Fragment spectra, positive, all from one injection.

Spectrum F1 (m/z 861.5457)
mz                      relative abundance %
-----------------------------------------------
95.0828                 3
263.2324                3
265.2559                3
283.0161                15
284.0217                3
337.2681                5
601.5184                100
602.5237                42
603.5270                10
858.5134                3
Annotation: C45H82O13P+; most likely C45H81O13P as [M+H]+. No structure assigned. RT 7.8 min.
Annotated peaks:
  601.5184 C39H69O4+
  337.2681 C21H37O3+
  283.0161 C15H8O4P+

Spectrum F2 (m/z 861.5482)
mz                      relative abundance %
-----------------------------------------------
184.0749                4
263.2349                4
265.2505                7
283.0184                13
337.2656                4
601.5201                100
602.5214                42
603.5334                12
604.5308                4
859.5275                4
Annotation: C45H82O13P+; most likely C45H81O13P as [M+H]+. No structure assigned. RT 8.4 min.
Annotated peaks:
  603.5334 C39H71O4+
  601.5201 C39H69O4+
  283.0184 C8H12O9P+
  265.2505 C18H33O+

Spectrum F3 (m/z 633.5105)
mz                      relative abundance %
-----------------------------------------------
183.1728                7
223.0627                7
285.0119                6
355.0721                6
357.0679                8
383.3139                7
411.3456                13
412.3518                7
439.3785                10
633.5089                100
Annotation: Tentative composition C37H70NaO6+. This scan alone may not settle the call. RT 9.5 min.

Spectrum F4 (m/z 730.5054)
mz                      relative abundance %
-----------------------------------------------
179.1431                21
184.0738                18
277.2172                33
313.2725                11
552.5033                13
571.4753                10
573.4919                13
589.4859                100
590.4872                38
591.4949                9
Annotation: Composition C39H73NO9P+; not identified further. Likely class: Glycerophospholipids. RT 9.6 min.
Annotated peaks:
  591.4949 C37H67O5+
  313.2725 C19H37O3+
  277.2172 C18H29O2+
  179.1431 C12H19O+

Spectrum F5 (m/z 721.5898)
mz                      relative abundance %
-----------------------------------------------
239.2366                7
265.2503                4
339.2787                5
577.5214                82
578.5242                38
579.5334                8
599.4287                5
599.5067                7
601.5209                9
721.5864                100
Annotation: A weak lead: SM 34:0;O3, C39H81N2O7P, [M+H]+. This scan alone may not settle the call. RT 9.7 min.
Annotated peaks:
  721.5864 precursor
  265.2503 C18H33O+
  239.2366 C16H31O+

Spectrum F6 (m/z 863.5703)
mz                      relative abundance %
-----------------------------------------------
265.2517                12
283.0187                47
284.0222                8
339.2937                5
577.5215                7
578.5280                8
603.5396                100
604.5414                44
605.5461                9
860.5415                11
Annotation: C45H84O13P+; most likely C45H83O13P as [M+H]+. No structure assigned. RT 10.1 min.
Annotated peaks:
  603.5396 C36H76O4P+
  577.5215 C37H69O4+
  283.0187 C8H12O9P+
  265.2517 C18H33O+

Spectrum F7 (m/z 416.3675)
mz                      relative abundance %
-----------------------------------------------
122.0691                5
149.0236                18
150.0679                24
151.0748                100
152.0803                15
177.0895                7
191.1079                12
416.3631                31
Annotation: Tentative formulas, best first: C24H50NO4+ (69% of fragment height). RT 10.1 min.

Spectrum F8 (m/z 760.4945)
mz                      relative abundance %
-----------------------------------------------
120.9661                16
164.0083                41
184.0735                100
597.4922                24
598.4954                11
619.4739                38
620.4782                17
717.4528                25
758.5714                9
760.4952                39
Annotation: Tentative composition C41H72NNaO8P+. Likely class: Glycerophospholipids. Another ion of the same compound would help confirm this. RT 10.2 min.
Annotated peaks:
  120.9661 C2H2O4P+

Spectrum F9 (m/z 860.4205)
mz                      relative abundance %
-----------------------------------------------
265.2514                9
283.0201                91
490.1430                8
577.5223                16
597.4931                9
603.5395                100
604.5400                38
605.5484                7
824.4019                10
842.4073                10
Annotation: Neutral losses: H2O to 842.4073, 2 H2O to 824.4019. RT 10.3 min.

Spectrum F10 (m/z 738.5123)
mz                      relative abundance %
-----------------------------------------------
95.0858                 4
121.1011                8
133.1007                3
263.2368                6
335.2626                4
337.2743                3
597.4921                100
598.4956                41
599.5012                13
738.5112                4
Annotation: Tentative composition C41H73NO8P+. This scan alone may not settle the call. RT 10.7 min.

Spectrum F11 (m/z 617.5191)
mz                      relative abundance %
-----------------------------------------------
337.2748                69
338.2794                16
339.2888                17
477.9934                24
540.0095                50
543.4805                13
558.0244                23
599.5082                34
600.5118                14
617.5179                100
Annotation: Neutral losses: H2O to 599.5082. RT 10.8 min.

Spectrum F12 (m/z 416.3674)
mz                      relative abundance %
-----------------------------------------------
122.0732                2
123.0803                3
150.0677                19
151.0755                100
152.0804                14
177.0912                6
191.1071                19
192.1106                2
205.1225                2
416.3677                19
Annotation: Tentative formulas, best first: C24H50NO4+ (83% of fragment height). RT 10.8 min.

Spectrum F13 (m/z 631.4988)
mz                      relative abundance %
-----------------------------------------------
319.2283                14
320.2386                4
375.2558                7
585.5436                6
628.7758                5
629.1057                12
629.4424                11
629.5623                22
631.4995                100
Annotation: Tentative composition C36H68N2NaO5+. Another ion of the same compound would help confirm this. RT 11.2 min.

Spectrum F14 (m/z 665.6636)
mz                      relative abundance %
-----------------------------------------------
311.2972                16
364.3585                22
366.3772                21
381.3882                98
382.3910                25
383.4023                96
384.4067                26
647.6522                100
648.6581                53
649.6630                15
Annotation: Neutral losses: H2O to 647.6522. RT 11.3 min.

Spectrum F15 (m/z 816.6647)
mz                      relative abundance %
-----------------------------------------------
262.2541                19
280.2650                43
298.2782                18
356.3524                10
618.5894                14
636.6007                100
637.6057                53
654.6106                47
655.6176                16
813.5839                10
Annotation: Neutral losses: C6H10O5 to 654.6106, C6H12O6 to 636.6007. RT 11.3 min.

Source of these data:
Source given for the study: food metagenome
MS platform: maXis
Extract: ethanol
Method: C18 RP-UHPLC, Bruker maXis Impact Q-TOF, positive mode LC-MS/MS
Material: food and beverage
Title: Global Foodomics dataset 3500
Tags: food
